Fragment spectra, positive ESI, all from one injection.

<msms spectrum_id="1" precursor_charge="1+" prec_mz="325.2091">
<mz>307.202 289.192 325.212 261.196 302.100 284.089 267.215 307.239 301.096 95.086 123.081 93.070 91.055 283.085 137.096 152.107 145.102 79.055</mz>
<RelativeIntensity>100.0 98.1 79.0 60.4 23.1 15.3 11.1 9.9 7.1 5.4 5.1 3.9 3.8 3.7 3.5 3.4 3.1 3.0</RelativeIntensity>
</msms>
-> Fragments with one fitting formula: 123.081 C8H11O+, 95.086 C7H11+. Retention 5.3 min.

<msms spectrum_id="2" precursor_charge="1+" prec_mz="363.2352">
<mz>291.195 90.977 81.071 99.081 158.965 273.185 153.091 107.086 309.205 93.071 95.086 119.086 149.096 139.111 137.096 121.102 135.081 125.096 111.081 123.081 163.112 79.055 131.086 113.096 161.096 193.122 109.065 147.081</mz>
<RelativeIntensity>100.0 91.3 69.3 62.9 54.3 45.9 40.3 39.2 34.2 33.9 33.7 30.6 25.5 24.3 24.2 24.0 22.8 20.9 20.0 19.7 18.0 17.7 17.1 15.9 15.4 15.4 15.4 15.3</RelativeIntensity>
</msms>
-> Neutral losses: 3 H2O to 309.205. Fragments with one fitting formula: 131.086 C10H11+, 123.081 C8H11O+, 121.102 C9H13+, 119.086 C9H11+, 113.096 C7H13O+, 111.081 C7H11O+, 109.065 C7H9O+, 107.086 C8H11+, 99.081 C6H11O+, 95.086 C7H11+, 93.071 C7H9+, 81.071 C6H9+, 79.055 C6H7+. Retention 5.1 min.

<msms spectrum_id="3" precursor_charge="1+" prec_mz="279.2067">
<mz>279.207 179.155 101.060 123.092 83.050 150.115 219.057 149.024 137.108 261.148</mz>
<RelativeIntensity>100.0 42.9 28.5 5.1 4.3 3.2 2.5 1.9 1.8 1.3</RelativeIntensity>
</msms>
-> Ranked ion formulas (unconfirmed): C16H27N2O2+ (score 0.83, explains 67%). The first would be C16H26N2O2 as [M+H]+. Under C16H27N2O2+: assigned ions: 179.155 C11H19N2+, 137.108 C8H13N2+, 123.092 C7H11N2+, 101.060 C5H9O2+, 83.050 C5H7O+. Retention 5.4 min.

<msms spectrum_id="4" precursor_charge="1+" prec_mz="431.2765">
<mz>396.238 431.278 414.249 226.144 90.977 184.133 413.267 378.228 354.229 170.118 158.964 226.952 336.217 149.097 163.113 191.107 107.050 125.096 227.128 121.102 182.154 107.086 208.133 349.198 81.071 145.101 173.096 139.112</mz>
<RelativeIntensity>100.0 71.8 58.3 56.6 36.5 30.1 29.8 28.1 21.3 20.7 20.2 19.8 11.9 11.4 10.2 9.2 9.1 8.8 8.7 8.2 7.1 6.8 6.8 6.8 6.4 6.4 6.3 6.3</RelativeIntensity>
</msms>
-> Neutral losses: H2O to 413.267. Ranked ion formulas (unconfirmed): C21H39N2O7+ (score 0.77, explains 84%). Under C21H39N2O7+: main product ions: 414.249 C21H36NO7+, 413.267 C21H37N2O6+, 396.238 C21H34NO6+, 378.228 C21H32NO5+, 354.229 C19H32NO5+, 349.198 C15H29N2O7+, 336.217 C19H30NO4+, 227.128 C12H19O4+, 226.144 C12H20NO3+, 208.133 C12H18NO2+, 191.107 C12H15O2+, 184.133 C10H18NO2+, 182.154 C11H20NO+, 173.096 C12H13O+, 170.118 C9H16NO2+, 163.113 C11H15O+, 149.097 C10H13O+, 145.101 C11H13+, 139.112 C9H15O+, 125.096 C8H13O+, 121.102 C9H13+, 107.086 C8H11+, 107.050 C7H7O+, 81.071 C6H9+. Retention 5.3 min.

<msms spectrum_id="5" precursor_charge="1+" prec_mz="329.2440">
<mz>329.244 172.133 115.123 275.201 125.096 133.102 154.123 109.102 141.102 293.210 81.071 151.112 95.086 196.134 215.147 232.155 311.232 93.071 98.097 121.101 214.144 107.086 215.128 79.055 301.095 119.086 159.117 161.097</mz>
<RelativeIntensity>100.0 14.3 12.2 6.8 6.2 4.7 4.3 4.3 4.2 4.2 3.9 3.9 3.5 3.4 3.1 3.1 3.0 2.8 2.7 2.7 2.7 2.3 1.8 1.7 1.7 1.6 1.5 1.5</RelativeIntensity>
<ion>"C17H33N2O4+ (precursor)" "C9H18NO2+" "C6H15N2+" "" "C8H13O+" "C10H13+" "C9H16NO+" "C8H13+" "C7H13N2O+" "" "C6H9+" "C10H15O+" "C7H11+" "C11H18NO2+" "" "C11H22NO4+" "" "C7H9+" "C6H12N+" "C9H13+" "C11H20NO3+" "C8H11+" "C11H19O4+" "C6H7+" "" "C9H11+" "C12H15+" "C11H13O+"</ion>
</msms>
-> Ion formula probably C17H33N2O4+. This ion alone may not settle the call. (p = 0.74). Retention 5.3 min.

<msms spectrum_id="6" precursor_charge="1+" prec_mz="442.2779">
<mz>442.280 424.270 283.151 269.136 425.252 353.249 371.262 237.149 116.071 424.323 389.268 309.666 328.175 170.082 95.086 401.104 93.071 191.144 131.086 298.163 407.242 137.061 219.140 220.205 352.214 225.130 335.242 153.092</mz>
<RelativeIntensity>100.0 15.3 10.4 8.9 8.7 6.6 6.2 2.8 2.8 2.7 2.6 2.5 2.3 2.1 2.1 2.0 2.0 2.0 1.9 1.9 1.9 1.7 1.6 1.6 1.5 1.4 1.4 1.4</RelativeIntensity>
<ion>"C21H41NNaO7+ (precursor)" "C21H39NNaO6+" "C13H24NaO5+" "C12H22NaO5+" "C21H38NaO7+" "" "" "C14H21O3+" "C5H10NO2+" "" "" "" "C14H27NNaO6+" "C8H12NO3+" "C7H11+" "" "C7H9+" "C13H19O+" "C10H11+" "C13H25NNaO5+" "" "C8H9O2+" "C14H19O2+" "C13H27NNa+" "" "" "" "C9H13O2+"</ion>
</msms>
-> Ion formula probably C21H41NNaO7+. (p = 0.53). Retention 5.4 min.

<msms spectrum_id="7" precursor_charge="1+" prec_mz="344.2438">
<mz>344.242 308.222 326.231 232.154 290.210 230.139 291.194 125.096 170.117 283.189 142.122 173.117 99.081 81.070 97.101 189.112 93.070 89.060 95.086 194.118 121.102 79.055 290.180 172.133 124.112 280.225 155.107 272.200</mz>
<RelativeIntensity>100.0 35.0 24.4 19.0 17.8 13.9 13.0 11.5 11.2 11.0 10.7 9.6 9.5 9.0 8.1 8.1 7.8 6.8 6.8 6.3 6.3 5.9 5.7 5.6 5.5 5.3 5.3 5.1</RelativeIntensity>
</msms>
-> Fragments with one fitting formula: 124.112 C8H14N+, 121.102 C9H13+, 99.081 C6H11O+, 97.101 C7H13+, 95.086 C7H11+, 93.070 C7H9+, 89.060 C4H9O2+, 81.070 C6H9+, 79.055 C6H7+. Often a marker: 89.060 (polyethylene glycol unit); isomers are possible. Retention 5.2 min.

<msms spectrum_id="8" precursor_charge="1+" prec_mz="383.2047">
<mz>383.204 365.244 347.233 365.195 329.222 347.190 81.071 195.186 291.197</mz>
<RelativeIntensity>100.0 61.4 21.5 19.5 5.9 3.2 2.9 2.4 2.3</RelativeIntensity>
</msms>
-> Ion formula probably C18H32NaO7+. Retention 5.4 min.

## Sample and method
Sample origin: Mus musculus
Mass spectrometer: Q Exactive
Preparation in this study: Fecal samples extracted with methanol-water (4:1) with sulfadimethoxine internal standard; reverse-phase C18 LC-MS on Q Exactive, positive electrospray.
Health: healthy
Material: feces
Method: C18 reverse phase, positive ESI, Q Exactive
Extract: methanol-water (4:1)
Time: day 75
Treatment: iron-enriched diet (0.6% Fe)
Study: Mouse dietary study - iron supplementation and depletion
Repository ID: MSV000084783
